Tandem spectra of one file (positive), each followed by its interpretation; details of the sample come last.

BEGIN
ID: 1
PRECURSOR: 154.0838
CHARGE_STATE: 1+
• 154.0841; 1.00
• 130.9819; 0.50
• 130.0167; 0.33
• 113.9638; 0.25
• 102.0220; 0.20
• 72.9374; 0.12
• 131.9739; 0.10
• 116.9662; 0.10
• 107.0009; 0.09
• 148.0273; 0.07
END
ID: The ion is C6H13NNaO2+. Another ion of the same compound would help confirm this. Much of the strong signal is not assigned to this ion. Retention 29 s.

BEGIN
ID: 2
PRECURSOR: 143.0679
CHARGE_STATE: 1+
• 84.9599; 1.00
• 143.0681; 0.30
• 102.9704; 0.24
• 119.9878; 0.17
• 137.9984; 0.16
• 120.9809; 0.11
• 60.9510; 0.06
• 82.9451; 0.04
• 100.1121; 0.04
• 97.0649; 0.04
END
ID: The ion is C5H12NaO3+. Another ion of the same compound would help confirm this. Much of the strong signal is not assigned to this ion. Retention 28 s.

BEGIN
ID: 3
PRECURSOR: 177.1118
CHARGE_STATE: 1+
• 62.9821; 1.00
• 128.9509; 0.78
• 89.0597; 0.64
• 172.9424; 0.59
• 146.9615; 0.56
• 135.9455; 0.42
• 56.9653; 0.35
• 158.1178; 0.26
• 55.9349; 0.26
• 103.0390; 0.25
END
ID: Best ion formula, uncertain: C8H17O4+. Much of the strong signal is not assigned to this ion. Retention 31 s.

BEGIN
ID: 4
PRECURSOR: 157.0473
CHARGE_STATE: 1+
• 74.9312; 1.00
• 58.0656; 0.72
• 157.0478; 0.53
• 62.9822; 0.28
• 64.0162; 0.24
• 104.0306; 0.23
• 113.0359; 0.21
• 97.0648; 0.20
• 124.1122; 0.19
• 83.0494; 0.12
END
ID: The ion is C5H10NaO4+. Another ion of the same compound would help confirm this. Much of the strong signal is not assigned to this ion. Retention 26 s.

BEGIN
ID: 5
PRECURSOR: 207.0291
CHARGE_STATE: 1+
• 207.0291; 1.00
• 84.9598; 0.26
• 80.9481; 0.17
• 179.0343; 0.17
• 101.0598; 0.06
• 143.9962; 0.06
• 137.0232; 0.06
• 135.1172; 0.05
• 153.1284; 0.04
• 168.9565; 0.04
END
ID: Likely formula C10H6O5 ([M+H]+, ion C10H7O5+). Retention 49 s.

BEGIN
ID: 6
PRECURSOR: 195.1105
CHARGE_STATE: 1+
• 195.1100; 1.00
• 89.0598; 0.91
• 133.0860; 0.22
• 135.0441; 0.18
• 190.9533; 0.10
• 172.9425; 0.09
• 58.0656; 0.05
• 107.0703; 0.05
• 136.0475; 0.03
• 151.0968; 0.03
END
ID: Likely formula C8H16N2O2 ([M+Na]+, ion C8H16N2NaO2+). Another ion of the same compound would help confirm this. Retention 38 s.
Fragment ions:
58.0656 C3H8N+
195.1100 precursor

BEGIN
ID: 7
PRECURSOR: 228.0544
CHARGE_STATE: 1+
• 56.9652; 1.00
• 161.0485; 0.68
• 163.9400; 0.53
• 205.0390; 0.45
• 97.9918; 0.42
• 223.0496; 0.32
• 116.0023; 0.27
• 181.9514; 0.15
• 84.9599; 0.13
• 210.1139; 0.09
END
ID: Probably not a sample metabolite as such: calcium adduct ion, CaC8H14NO4+. Retention 44 s.

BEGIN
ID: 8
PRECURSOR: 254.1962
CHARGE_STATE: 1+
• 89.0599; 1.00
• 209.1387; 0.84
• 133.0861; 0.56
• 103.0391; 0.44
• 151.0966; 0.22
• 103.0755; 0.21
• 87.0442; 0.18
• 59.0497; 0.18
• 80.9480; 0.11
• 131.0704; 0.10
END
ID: Best ion formula, uncertain: C11H28NO5+. A better scan would help confirm this. Retention 65 s.
Fragment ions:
59.0497 C3H7O+
87.0442 C4H7O2+
89.0599 C4H9O2+
103.0391 C4H7O3+
103.0755 C5H11O2+
131.0704 C6H11O3+
133.0861 C6H13O3+
151.0966 C6H15O4+
209.1387 C9H21O5+ loss of C2H7N

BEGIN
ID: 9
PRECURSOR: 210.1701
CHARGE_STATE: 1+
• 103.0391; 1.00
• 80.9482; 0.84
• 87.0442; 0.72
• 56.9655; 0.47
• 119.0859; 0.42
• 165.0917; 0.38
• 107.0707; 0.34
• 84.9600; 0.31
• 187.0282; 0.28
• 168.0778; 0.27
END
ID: Best ion formula, uncertain: C9H24NO4+. Much of the strong signal is not assigned to this ion. Retention 40 s.

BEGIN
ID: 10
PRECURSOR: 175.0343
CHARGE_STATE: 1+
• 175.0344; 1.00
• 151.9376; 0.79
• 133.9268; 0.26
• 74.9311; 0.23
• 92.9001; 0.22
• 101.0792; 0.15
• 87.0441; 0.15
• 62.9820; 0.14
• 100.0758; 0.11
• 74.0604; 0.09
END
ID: Likely inorganic or metal-containing ion. Retention 41 s.

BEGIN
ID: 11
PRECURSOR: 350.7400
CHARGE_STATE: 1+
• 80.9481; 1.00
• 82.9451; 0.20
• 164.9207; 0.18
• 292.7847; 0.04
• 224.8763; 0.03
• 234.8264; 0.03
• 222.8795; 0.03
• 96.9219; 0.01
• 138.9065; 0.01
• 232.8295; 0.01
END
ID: Likely inorganic or metal-containing ion. Retention 17 s.

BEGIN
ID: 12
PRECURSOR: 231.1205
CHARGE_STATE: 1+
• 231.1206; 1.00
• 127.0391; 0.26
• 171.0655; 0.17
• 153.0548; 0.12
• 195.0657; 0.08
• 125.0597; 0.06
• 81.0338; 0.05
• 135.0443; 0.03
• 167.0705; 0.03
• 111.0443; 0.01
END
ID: Best ion formula, uncertain: C9H20NaO5+. Another ion of the same compound would help confirm this. Retention 57 s.

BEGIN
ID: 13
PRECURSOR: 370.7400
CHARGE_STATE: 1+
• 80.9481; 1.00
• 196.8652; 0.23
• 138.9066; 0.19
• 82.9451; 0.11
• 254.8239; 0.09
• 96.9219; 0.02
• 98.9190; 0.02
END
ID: Likely inorganic or metal-containing ion. Retention 19 s.

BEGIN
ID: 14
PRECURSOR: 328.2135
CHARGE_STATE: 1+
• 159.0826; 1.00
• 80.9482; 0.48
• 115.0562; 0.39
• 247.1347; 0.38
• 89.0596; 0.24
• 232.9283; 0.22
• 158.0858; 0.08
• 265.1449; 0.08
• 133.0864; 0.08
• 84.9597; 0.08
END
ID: Best ion formula, uncertain: C17H30NO5+. Another ion of the same compound would help confirm this. Much of the strong signal is not assigned to this ion. Retention 63 s.

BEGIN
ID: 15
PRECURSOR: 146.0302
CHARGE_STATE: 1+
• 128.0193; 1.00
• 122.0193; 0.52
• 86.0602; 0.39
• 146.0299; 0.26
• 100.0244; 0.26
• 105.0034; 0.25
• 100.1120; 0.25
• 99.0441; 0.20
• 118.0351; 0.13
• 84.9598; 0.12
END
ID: Mass differences fit H2O to 128.0193, CO to 118.0351, CH2O2 to 100.0244. Retention 26 s.

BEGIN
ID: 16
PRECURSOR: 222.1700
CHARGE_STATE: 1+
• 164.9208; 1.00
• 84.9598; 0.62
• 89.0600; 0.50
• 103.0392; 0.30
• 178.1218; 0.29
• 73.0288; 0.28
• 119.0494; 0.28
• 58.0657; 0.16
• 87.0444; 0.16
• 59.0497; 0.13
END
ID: The ion is C10H24NO4+. A better scan would help confirm this. Retention 56 s.

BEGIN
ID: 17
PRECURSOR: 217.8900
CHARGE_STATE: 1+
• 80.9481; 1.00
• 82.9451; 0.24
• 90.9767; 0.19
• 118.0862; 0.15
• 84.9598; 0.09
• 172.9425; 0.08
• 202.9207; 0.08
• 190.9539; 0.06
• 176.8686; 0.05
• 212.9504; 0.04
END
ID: Likely inorganic or metal-containing ion. Retention 20 s.

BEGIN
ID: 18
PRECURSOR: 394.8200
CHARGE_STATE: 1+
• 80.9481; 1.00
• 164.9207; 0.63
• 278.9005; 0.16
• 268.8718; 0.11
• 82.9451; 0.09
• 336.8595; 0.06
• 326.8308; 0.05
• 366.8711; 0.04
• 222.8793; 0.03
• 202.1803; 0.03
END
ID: Likely inorganic or metal-containing ion. Retention 21 s.

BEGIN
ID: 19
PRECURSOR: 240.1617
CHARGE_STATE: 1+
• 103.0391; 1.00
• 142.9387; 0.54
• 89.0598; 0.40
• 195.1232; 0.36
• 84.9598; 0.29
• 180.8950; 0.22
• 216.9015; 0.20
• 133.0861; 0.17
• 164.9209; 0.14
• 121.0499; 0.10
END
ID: Unknown. Retention 27 s.

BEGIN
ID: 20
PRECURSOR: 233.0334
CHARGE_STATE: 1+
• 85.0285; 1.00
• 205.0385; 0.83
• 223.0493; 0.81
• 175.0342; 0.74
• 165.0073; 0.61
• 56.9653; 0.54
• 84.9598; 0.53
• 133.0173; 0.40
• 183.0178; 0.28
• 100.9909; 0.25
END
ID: Probably not a sample metabolite as such: calcium adduct ion, CaC7H13O6+. Retention 42 s.

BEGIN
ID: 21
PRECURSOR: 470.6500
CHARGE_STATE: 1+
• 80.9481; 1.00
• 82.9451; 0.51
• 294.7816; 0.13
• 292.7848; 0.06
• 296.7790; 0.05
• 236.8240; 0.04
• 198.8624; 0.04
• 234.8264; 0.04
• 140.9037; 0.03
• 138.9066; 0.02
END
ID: Likely inorganic or metal-containing ion. Retention 18 s.

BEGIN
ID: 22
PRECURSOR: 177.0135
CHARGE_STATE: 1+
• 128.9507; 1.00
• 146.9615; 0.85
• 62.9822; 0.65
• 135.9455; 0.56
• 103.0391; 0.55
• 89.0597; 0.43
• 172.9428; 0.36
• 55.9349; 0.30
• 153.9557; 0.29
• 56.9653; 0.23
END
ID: Likely inorganic or metal-containing ion. Retention 37 s.

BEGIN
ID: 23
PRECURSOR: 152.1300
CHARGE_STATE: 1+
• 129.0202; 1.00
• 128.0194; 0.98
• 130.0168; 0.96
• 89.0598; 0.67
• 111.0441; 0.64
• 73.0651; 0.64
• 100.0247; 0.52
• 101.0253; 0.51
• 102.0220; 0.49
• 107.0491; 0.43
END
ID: No confident match or formula. Retention 51 s.

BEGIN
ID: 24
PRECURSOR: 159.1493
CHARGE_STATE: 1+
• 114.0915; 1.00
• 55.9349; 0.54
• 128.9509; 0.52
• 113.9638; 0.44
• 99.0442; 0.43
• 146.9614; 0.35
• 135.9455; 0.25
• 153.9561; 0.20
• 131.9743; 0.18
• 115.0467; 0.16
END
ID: Likely inorganic or metal-containing ion. Retention 58 s.

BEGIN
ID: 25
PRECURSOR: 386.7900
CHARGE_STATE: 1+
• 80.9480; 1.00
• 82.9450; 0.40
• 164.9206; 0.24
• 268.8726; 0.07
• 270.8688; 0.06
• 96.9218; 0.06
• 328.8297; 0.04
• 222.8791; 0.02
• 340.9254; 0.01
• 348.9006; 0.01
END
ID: Likely inorganic or metal-containing ion. Retention 21 s.

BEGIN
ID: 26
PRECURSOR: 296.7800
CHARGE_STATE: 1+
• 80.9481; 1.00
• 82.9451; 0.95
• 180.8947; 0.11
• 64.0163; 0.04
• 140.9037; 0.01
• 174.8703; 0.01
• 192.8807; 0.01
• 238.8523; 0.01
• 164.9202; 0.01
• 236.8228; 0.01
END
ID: Likely inorganic or metal-containing ion. Retention 18 s.

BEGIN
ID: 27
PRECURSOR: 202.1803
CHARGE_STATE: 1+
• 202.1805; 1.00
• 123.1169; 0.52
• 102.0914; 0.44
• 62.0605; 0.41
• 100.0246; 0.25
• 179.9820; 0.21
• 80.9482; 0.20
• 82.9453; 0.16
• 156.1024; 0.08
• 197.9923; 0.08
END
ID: Tentatively 4-Hydroxy-1-(2-hydroxyethyl)-2,2,6,6-tetramethylpiperidine, CC1(C)CC(O)CC(C)(C)N1CCO or a related isomer (C11H23NO2, [M+H]+). Retention 53 s.
Structure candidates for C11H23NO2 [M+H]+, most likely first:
43% 4-Hydroxy-1-(2-hydroxyethyl)-2,2,6,6-tetramethylpiperidine, CC1(C)CC(O)CC(C)(C)N1CCO
57% none of these
Fragment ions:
62.0605 C2H8NO+
102.0914 C5H12NO+
123.1169 C9H15+ loss of C2H9NO2
202.1805 precursor

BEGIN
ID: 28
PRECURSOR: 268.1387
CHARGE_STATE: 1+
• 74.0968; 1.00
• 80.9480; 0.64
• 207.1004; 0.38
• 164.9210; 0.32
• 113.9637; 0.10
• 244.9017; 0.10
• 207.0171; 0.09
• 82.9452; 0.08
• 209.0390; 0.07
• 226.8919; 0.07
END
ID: The ion is C10H22NO7+. A better scan would help confirm this. Much of the strong signal is not assigned to this ion. Retention 37 s.

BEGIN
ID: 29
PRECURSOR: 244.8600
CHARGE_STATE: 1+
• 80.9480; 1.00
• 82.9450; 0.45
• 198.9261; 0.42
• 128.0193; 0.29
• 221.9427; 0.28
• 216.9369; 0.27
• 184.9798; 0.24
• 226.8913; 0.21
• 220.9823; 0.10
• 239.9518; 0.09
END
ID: Likely inorganic or metal-containing ion. Retention 22 s.

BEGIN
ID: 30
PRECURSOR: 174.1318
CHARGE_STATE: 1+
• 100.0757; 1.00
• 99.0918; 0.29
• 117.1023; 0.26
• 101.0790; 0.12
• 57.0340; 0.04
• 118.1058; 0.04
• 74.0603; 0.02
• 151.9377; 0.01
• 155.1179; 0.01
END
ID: Likely formula C8H16N2O2 ([M+H]+, ion C8H17N2O2+). Class: Carboxylic acids and derivatives. What was isolated is the M+1 isotope of that ion. Retention 36 s.

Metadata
Source given for the study: environmental samples
Acquired on: Q Exactive
Preparation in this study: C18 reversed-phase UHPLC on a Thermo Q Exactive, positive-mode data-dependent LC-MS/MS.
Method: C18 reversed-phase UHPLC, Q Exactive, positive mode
Project: EMP 500 Metabolomics
